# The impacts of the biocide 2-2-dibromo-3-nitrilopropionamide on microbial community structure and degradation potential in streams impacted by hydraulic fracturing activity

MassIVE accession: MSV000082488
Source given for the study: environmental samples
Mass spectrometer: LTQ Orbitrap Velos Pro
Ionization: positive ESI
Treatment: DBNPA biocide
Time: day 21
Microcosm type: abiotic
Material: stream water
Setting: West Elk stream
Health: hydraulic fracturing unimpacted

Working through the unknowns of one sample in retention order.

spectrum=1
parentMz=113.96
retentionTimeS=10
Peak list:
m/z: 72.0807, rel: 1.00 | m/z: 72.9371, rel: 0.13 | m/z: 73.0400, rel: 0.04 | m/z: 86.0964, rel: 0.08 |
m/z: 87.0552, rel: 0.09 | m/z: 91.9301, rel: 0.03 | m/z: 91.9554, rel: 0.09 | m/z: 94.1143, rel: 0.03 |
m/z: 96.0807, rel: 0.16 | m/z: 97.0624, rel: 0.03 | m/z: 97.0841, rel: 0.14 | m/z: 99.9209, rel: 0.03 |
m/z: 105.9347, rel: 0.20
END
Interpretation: Formula: undetermined. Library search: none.

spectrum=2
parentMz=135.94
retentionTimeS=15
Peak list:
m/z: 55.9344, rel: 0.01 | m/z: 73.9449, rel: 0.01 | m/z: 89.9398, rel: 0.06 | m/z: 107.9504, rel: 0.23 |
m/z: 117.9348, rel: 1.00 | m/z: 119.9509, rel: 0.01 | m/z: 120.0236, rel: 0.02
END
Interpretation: Likely inorganic or metal-containing ion. (p = 0.80)

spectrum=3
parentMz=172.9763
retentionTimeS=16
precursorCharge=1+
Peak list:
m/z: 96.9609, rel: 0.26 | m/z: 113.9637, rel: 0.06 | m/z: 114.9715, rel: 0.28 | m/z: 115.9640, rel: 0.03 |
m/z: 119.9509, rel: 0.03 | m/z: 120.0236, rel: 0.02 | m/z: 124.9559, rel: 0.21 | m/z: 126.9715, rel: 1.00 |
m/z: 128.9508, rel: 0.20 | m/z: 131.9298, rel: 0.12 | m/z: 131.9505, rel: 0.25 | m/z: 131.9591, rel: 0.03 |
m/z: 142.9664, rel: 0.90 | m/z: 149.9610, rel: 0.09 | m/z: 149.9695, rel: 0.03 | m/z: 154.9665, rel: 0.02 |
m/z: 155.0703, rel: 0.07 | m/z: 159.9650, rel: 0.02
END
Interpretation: Likely inorganic or metal-containing ion. (p = 0.80)

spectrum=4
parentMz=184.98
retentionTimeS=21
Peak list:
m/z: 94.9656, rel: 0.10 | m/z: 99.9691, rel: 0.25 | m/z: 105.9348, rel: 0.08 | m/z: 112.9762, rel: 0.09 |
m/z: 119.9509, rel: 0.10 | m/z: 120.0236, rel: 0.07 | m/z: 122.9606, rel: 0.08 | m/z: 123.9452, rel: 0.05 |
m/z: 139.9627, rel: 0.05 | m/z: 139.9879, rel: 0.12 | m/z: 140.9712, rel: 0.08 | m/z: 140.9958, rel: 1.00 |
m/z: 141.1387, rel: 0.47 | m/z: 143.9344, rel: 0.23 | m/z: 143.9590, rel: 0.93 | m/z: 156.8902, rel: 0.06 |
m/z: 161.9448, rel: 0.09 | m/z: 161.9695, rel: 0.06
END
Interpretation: Likely inorganic or metal-containing ion. (p = 0.80)

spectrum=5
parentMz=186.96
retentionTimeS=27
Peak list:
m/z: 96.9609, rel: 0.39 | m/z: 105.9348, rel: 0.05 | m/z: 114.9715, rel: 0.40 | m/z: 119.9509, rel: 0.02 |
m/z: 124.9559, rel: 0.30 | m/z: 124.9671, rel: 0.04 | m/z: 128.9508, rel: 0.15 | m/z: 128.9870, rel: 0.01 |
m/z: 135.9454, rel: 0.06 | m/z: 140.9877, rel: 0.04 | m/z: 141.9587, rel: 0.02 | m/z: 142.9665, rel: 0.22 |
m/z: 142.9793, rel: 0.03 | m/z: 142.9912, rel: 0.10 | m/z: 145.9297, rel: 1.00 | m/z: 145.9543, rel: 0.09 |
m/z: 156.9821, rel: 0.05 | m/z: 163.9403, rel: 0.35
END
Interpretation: Likely inorganic or metal-containing ion. (p = 0.80)

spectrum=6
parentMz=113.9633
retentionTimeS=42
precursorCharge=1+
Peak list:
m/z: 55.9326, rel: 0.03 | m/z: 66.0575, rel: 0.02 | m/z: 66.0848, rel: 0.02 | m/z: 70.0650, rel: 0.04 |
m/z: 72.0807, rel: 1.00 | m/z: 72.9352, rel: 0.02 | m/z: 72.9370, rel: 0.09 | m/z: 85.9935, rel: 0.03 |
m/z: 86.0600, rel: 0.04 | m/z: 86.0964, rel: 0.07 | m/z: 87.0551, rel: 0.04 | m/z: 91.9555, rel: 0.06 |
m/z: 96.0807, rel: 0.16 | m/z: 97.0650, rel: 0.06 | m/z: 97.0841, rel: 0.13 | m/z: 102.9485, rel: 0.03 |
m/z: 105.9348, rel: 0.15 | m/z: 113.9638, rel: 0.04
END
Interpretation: Formula: undetermined. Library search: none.

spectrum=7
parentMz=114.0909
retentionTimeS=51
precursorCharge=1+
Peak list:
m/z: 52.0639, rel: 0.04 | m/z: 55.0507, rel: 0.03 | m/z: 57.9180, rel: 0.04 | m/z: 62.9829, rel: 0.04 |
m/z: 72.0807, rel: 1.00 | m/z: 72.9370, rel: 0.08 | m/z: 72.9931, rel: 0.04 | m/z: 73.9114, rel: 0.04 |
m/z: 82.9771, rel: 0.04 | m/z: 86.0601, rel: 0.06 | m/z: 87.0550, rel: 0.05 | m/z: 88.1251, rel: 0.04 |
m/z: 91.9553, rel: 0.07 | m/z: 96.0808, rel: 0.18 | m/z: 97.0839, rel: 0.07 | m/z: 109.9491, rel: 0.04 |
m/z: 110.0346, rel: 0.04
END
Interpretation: Small ions: 96.0808 C6H10N+, 86.0601 C4H8NO+, 72.0807 C4H10N+. Formula: undetermined. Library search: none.

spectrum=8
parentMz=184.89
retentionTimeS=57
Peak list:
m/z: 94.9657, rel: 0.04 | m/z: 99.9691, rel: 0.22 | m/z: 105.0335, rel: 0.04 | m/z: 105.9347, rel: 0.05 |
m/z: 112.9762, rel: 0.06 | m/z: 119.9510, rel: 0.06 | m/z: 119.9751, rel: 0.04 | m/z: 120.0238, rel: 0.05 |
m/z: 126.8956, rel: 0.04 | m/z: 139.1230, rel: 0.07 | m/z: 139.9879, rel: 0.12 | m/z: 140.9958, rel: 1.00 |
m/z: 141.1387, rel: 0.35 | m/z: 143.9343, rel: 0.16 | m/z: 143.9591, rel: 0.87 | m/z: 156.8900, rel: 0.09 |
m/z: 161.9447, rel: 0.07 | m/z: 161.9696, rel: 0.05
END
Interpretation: Formula: undetermined. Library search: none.

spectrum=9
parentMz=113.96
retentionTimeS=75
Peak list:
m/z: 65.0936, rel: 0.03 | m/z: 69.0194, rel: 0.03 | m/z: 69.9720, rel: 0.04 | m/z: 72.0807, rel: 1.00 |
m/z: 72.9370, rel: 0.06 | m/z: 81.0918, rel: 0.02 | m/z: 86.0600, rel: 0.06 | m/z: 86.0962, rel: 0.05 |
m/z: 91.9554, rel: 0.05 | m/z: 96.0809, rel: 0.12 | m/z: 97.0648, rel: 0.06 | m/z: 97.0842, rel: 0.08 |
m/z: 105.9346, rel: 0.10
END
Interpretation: Formula: undetermined. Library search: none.

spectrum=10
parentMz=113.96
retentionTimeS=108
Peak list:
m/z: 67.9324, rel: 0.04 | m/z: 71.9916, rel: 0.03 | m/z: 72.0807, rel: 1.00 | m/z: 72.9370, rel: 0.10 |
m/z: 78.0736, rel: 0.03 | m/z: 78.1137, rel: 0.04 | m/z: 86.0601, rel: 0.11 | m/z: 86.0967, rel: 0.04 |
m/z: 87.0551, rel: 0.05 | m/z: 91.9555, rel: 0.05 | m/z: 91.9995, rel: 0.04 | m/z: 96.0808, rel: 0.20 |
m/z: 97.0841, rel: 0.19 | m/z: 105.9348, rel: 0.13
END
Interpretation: Formula: undetermined. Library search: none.

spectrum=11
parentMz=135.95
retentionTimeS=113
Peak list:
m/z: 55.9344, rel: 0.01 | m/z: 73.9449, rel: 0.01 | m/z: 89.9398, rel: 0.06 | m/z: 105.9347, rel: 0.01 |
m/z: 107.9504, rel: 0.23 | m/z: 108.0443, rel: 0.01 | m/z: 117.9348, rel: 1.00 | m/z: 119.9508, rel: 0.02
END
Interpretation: Likely inorganic or metal-containing ion. (p = 0.80)

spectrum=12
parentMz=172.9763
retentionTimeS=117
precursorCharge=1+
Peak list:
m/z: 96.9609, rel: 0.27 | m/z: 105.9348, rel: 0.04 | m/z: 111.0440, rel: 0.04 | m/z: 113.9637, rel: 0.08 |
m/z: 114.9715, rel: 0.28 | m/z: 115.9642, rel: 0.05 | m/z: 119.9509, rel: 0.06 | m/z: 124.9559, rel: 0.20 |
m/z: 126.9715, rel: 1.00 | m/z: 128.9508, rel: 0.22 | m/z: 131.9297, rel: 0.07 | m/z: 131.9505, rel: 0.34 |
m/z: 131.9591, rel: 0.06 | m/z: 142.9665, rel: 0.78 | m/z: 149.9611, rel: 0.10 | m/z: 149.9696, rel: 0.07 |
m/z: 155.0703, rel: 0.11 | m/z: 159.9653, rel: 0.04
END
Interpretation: Likely inorganic or metal-containing ion. (p = 0.80)

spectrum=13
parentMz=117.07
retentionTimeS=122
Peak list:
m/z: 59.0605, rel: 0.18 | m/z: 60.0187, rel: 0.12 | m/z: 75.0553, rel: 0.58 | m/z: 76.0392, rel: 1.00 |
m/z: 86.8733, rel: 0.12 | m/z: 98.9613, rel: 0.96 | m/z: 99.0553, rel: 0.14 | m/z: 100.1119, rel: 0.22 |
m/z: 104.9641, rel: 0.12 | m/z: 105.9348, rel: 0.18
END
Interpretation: Formula: undetermined. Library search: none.

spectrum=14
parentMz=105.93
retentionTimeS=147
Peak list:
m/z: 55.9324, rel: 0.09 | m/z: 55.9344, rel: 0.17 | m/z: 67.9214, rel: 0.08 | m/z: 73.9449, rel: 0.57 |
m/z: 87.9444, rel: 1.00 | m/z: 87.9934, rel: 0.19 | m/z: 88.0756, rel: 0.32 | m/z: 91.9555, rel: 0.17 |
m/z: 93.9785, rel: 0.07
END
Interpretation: Likely inorganic or metal-containing ion. (p = 0.80)

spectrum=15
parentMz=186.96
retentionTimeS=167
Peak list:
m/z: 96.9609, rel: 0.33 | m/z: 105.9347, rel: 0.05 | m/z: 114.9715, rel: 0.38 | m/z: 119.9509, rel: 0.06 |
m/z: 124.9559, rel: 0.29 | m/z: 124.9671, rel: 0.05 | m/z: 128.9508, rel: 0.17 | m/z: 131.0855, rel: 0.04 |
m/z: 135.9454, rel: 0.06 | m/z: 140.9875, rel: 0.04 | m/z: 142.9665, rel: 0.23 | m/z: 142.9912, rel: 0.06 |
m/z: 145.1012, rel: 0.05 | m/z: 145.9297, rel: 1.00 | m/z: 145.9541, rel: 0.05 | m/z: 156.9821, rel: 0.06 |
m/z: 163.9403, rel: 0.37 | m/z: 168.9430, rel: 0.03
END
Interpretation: Likely inorganic or metal-containing ion. (p = 0.80)

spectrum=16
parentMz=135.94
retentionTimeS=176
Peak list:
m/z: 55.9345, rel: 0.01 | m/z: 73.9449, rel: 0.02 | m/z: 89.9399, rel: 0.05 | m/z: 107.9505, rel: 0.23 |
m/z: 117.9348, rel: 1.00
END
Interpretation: Likely inorganic or metal-containing ion. (p = 0.80)

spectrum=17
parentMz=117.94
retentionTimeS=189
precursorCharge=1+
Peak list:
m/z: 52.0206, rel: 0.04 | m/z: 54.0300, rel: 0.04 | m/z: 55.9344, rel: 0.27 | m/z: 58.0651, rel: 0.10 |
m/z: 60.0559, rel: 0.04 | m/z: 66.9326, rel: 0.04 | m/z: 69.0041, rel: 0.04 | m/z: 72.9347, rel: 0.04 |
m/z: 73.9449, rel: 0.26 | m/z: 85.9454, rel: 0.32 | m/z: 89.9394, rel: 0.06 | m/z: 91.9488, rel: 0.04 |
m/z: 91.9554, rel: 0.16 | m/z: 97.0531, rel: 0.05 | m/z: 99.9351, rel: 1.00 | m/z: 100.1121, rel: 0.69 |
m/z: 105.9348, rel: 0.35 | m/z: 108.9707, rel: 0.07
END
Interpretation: Likely inorganic or metal-containing ion. (p = 0.80)

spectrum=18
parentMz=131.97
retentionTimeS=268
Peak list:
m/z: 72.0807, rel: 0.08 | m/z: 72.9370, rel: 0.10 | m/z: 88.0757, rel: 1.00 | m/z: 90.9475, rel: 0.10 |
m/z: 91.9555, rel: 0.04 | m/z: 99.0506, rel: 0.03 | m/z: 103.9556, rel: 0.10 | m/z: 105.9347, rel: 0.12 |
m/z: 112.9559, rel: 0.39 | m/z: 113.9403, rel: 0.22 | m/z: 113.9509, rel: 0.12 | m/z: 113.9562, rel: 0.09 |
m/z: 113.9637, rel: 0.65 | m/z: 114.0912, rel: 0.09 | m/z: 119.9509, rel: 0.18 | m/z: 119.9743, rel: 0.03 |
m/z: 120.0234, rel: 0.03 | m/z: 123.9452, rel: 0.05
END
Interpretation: Likely inorganic or metal-containing ion. (p = 0.80)

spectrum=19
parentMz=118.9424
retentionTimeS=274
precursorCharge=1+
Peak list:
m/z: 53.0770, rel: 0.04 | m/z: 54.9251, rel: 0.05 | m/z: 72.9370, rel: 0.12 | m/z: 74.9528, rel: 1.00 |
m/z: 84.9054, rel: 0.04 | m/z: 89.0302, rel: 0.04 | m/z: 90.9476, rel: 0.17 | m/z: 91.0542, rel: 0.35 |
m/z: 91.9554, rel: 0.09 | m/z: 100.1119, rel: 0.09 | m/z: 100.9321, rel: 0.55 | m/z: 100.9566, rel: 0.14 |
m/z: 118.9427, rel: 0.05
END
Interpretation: Likely inorganic or metal-containing ion. (p = 0.80)

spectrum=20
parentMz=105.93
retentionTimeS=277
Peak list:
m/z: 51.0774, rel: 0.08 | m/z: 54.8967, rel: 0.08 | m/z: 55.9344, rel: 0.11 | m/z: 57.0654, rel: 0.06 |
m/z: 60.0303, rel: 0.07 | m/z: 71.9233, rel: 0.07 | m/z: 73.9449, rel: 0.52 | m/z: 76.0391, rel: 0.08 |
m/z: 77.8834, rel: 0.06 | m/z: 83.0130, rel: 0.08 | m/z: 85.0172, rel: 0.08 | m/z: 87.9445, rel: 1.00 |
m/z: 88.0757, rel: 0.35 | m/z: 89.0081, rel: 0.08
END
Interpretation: Likely inorganic or metal-containing ion. (p = 0.80)

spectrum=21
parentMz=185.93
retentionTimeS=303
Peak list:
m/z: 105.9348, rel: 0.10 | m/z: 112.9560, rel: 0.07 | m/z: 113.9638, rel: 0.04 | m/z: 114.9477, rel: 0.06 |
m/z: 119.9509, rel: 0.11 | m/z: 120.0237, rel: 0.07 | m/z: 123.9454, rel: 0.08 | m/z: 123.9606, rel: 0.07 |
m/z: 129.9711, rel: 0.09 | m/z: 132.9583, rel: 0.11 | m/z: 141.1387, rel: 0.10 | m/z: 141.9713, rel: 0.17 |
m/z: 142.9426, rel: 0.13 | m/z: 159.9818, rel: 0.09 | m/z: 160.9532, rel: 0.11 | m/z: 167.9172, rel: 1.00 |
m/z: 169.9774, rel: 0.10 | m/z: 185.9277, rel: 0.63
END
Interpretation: Likely inorganic or metal-containing ion. (p = 0.80)

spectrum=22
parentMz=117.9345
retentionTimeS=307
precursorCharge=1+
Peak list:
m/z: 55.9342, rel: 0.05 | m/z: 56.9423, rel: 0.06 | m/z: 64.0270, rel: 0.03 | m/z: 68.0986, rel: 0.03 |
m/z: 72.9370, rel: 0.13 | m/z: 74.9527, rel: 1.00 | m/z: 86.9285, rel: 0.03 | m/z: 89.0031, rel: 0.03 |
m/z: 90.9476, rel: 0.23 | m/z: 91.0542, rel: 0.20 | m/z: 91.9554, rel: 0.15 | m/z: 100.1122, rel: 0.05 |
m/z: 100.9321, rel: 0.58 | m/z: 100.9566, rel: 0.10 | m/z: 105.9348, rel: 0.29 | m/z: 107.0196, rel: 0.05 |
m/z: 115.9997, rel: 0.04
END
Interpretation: Likely inorganic or metal-containing ion. (p = 0.80)

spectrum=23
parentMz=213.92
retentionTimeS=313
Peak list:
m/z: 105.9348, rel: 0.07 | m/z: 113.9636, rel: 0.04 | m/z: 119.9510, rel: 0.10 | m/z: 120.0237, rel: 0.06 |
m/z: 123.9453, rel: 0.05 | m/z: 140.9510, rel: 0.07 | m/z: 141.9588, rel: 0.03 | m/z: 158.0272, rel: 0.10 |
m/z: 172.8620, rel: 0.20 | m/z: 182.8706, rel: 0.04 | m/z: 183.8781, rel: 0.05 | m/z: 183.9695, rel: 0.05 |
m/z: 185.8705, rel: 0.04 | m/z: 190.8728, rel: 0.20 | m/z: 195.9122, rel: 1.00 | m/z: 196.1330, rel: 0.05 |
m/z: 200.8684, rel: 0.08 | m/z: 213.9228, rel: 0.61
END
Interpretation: Likely inorganic or metal-containing ion. (p = 0.80)

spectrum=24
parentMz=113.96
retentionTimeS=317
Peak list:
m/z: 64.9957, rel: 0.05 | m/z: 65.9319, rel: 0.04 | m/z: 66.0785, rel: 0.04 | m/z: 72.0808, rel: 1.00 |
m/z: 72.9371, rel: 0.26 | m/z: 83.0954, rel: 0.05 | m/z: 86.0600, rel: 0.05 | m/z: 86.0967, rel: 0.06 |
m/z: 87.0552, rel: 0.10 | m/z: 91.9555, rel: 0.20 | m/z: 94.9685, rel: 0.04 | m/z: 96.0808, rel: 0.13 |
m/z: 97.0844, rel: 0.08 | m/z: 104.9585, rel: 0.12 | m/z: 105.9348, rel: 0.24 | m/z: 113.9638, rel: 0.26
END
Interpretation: Formula: undetermined. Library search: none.

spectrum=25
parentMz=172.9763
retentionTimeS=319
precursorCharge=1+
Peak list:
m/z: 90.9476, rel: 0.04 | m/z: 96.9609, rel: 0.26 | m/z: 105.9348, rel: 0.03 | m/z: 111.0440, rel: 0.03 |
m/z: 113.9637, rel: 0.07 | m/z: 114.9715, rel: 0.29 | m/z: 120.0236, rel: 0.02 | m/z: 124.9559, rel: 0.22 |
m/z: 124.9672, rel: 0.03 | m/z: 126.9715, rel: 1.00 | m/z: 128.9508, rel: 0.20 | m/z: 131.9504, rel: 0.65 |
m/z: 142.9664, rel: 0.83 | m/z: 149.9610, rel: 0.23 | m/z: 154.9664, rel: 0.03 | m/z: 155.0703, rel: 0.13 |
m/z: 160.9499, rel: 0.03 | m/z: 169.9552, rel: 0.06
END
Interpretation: Likely inorganic or metal-containing ion. (p = 0.80)
